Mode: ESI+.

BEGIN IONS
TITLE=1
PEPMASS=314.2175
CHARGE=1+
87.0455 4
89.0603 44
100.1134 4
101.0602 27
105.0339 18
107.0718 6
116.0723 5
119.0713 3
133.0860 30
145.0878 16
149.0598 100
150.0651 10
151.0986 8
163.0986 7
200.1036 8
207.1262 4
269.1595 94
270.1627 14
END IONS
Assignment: Ion C13H32NO7+, likely [M+NH4]+ of C13H28O7; structure open. Retention time: 0.8 min.
Fragment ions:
- 89.0603 C4H9O2+
- 101.0602 C5H9O2+
- 105.0339 C7H5O+
- 149.0598 C9H9O2+
- 269.1595 C11H25O7+ (C2H7N lost)

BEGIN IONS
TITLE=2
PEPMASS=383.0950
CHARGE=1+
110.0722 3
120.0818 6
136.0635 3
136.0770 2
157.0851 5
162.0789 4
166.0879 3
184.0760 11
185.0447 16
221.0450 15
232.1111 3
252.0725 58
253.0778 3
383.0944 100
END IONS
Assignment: Tentative composition C15H20NaO10+. Retention time: 0.8 min.

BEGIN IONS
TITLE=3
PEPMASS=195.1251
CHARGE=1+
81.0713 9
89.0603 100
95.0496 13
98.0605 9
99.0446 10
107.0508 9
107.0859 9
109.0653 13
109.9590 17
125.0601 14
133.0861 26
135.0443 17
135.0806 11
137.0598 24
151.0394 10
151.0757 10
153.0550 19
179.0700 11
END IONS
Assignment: Fragments with one fitting formula: 135.0806 C9H11O+, 125.0601 C7H9O2+, 98.0605 C5H8NO+, 89.0603 C4H9O2+. Retention time: 0.8 min.

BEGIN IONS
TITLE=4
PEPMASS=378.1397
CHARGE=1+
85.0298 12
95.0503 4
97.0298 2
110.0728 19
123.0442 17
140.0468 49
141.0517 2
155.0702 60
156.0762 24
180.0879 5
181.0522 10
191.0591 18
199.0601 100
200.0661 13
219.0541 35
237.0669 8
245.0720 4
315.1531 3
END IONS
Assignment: Tentative composition C15H24NO10+. This ion alone may not settle the call. Retention time: 0.8 min.
Fragment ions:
- 95.0503 C6H7O+
- 123.0442 C7H7O2+
- 140.0468 C7H8O3+•
- 155.0702 C8H11O3+
- 181.0522 C12H7NO+•
- 199.0601 C9H11O5+

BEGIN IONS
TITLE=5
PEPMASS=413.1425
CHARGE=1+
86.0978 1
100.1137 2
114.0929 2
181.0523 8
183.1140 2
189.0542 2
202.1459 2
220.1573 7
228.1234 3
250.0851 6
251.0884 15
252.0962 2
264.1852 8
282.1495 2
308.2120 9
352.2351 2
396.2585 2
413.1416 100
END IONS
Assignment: The ion is C17H26NaO10+. This scan alone may not settle the call. Retention time: 0.8 min.

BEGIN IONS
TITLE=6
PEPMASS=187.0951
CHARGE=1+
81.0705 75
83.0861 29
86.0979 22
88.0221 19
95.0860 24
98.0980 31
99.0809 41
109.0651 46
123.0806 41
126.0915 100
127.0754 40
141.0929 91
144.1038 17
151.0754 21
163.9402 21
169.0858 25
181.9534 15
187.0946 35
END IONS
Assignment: Mass differences fit H2O to 169.0858. Fragments with one fitting formula: 127.0754 C7H11O2+, 126.0915 C7H12NO+, 123.0806 C8H11O+, 109.0651 C7H9O+, 99.0809 C6H11O+, 95.0860 C7H11+, 83.0861 C6H11+. Retention time: 0.9 min.

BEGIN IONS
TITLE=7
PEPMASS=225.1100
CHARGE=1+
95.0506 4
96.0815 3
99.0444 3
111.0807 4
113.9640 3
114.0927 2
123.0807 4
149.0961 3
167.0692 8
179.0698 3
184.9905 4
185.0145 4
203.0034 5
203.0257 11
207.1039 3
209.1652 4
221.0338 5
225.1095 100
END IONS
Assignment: Tentative composition C10H18NaO4+. Retention time: 0.9 min.

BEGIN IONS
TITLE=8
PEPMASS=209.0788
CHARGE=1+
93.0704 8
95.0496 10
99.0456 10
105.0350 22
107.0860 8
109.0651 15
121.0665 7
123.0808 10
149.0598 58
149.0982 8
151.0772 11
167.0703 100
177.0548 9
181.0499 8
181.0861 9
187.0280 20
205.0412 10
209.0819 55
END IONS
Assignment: Fragments with one fitting formula: 123.0808 C8H11O+, 109.0651 C7H9O+, 107.0860 C8H11+, 95.0496 C6H7O+, 93.0704 C7H9+. Retention time: 0.9 min.

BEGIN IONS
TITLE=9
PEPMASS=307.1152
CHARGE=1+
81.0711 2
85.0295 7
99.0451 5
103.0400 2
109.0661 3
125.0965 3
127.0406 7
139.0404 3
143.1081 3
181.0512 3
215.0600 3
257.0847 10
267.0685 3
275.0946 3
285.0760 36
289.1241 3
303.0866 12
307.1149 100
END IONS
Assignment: The ion is C11H24KO7+. This ion alone may not settle the call. Retention time: 0.9 min.

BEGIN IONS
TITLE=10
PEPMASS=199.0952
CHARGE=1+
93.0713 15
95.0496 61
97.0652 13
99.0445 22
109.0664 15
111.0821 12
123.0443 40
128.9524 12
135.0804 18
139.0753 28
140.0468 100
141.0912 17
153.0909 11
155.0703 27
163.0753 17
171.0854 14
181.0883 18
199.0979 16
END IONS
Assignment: Mass differences fit 2 H2O to 163.0753, CH2O2 to 153.0909, C2H4O2 to 139.0753, CH2O2 + H2O to 135.0804. Fragments with one fitting formula: 155.0703 C8H11O3+, 141.0912 C8H13O2+, 135.0804 C9H11O+, 123.0443 C7H7O2+, 99.0445 C5H7O2+, 97.0652 C6H9O+, 95.0496 C6H7O+. Retention time: 0.9 min.

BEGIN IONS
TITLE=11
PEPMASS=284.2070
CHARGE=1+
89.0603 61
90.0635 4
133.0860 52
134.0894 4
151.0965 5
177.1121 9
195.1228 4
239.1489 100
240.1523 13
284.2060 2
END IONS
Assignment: Tentatively 3,6,9,12,15-Pentaoxaheptadecan-1-ol, CCOCCOCCOCCOCCOCCO (C12H26O6, [M+NH4]+). Likely class: Organooxygen compounds. Retention time: 0.9 min.
Fragment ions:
- 89.0603 C4H9O2+
- 151.0965 C6H15O4+
- 239.1489 C10H23O6+ (C2H7N lost)
- 284.2060 precursor
Candidates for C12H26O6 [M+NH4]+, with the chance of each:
- 55% 3,6,9,12,15-Pentaoxaheptadecan-1-ol, CCOCCOCCOCCOCCOCCO
- 45% other

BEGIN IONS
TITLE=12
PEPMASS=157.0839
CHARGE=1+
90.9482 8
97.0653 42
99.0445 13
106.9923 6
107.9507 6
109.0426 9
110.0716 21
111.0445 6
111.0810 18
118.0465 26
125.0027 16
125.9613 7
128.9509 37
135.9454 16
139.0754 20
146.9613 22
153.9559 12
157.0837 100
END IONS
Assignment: Tentative composition C6H14NaO3+. The call may need more than this one scan. Retention time: 0.9 min.

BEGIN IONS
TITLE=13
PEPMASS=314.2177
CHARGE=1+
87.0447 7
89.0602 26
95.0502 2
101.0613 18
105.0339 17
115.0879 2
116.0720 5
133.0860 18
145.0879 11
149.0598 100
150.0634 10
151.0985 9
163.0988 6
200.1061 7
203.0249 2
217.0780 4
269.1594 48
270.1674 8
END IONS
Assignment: Ion C13H32NO7+, likely [M+NH4]+ of C13H28O7; structure open. Retention time: 0.9 min.
Fragment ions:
- 87.0447 C4H7O2+
- 89.0602 C4H9O2+
- 105.0339 C7H5O+
- 149.0598 C9H9O2+
- 269.1594 C11H25O7+ (C2H7N lost)

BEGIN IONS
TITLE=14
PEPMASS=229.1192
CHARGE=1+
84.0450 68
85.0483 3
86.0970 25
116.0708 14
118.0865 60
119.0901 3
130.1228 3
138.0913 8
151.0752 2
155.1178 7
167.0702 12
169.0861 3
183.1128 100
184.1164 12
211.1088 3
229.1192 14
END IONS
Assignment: Ion C10H17N2O4+, likely [M+H]+ of C10H16N2O4; structure open. Likely class: Carboxylic acids and derivatives. This scan alone may not settle the call. Retention time: 0.9 min.
Fragment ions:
- 84.0450 C4H6NO+
- 86.0970 C5H12N+
- 116.0708 C5H10NO2+
- 118.0865 C5H12NO2+
- 138.0913 C8H12NO+ (C2H5NO3 lost)
- 155.1178 C8H15N2O+ (C2H2O3 lost)
- 167.0702 C9H11O3+ (CH6N2O lost)
- 183.1128 C9H15N2O2+ (CH2O2 lost)
- 229.1192 precursor

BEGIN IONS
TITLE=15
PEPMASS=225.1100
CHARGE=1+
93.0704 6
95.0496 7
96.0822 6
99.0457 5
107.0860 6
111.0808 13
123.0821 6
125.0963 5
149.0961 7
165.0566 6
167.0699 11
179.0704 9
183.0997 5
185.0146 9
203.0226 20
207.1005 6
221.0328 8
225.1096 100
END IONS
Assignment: Ion C10H18NaO4+, likely [M+Na]+ of C10H18O4; structure open. Retention time: 1.0 min.

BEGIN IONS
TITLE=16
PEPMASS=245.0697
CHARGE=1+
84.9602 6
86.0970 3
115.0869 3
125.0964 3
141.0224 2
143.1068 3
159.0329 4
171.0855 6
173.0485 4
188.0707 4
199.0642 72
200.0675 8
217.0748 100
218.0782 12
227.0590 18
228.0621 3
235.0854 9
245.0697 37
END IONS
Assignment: Likely metal adduct ion. Retention time: 1.0 min.

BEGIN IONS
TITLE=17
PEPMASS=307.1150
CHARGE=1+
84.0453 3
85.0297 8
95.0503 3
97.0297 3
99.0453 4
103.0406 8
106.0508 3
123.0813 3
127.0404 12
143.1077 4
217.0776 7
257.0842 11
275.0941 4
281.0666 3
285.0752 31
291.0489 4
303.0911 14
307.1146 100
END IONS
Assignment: Tentative composition C11H24KO7+. This ion alone may not settle the call. Retention time: 1.0 min.

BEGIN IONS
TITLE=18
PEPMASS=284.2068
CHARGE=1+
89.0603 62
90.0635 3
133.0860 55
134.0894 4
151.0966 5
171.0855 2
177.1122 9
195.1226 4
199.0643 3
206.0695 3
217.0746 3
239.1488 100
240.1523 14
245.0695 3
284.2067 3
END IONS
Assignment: Tentatively 3,6,9,12,15-Pentaoxaheptadecan-1-ol, CCOCCOCCOCCOCCOCCO (C12H26O6, [M+NH4]+). Likely class: Organooxygen compounds. Retention time: 1.0 min.
Fragment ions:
- 89.0603 C4H9O2+
- 151.0966 C6H15O4+
- 239.1488 C10H23O6+ (C2H7N lost)
- 284.2067 precursor
Candidates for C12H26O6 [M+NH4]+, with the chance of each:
- 55% 3,6,9,12,15-Pentaoxaheptadecan-1-ol, CCOCCOCCOCCOCCOCCO
- 45% other

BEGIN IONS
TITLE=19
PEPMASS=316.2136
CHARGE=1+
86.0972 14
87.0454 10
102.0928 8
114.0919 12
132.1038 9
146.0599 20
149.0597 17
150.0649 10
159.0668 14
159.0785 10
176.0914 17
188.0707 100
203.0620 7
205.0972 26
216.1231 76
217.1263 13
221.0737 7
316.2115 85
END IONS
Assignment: Fragments with one fitting formula: 159.0668 C8H7N4+, 114.0919 C6H12NO+. Retention time: 1.1 min.

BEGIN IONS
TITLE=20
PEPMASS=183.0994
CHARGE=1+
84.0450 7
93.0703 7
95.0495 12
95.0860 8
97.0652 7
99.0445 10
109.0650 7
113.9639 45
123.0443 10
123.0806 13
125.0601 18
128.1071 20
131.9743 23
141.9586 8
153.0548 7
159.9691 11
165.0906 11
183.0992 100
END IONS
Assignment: Fragments with one fitting formula: 125.0601 C7H9O2+, 123.0443 C7H7O2+, 109.0650 C7H9O+. Retention time: 1.1 min.

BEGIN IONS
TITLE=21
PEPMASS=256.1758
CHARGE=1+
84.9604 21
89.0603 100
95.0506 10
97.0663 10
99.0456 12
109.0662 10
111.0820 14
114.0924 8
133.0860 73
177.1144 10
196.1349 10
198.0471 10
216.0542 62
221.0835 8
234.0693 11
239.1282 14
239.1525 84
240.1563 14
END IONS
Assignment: Tentatively pentaethylene glycol, OCCOCCOCCOCCOCCO (C10H22O6, [M+NH4]+). Retention time: 1.1 min.

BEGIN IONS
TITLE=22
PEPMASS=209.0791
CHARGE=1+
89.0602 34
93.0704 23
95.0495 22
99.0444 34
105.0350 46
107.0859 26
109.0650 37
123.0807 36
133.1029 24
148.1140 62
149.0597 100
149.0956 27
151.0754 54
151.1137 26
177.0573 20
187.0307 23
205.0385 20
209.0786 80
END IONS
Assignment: Tentative composition C9H14NaO4+. This scan alone may not settle the call. Retention time: 1.1 min.

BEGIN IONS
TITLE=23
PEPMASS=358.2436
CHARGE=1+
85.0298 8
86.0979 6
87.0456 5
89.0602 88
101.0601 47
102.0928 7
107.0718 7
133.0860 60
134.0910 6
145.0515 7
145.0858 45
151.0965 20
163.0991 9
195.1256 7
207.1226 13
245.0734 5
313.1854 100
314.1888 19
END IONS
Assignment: Ion C15H36NO8+, likely [M+NH4]+ of C15H32O8; structure open. This scan alone may not settle the call. Retention time: 1.2 min.
Fragment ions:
- 89.0602 C4H9O2+
- 101.0601 C5H9O2+
- 145.0858 C7H13O3+
- 151.0965 C6H15O4+
- 313.1854 C13H29O8+ (C2H7N lost)

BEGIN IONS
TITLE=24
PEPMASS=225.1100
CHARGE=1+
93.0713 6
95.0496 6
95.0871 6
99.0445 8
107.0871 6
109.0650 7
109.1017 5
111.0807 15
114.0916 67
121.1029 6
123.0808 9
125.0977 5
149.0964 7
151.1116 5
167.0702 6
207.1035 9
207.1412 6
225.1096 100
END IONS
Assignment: Tentative composition C10H18NaO4+. Retention time: 1.2 min.

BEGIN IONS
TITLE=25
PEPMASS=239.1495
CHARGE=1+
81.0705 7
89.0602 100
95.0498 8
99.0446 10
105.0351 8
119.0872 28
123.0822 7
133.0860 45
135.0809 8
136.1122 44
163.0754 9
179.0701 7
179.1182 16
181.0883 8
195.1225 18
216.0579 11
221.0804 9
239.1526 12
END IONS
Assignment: Ion C10H23O6+, likely [M+H]+ of C10H22O6; structure open. This scan alone may not settle the call. Retention time: 1.2 min.
Fragment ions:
- 81.0705 C6H9+
- 89.0602 C4H9O2+
- 95.0498 C6H7O+
- 99.0446 C5H7O2+
- 135.0809 C9H11O+
- 195.1225 C8H19O5+ (C2H4O lost)
Candidates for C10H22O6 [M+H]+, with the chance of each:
- 35% pentaethylene glycol, OCCOCCOCCOCCOCCO
- 65% other

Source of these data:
Listed for the study as a whole: Homo sapiens, environmental samples
Mass spectrometer: Orbitrap (Q-Exactive)
Study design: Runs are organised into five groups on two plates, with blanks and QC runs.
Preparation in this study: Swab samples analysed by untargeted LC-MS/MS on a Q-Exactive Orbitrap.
Material: swab
MassIVE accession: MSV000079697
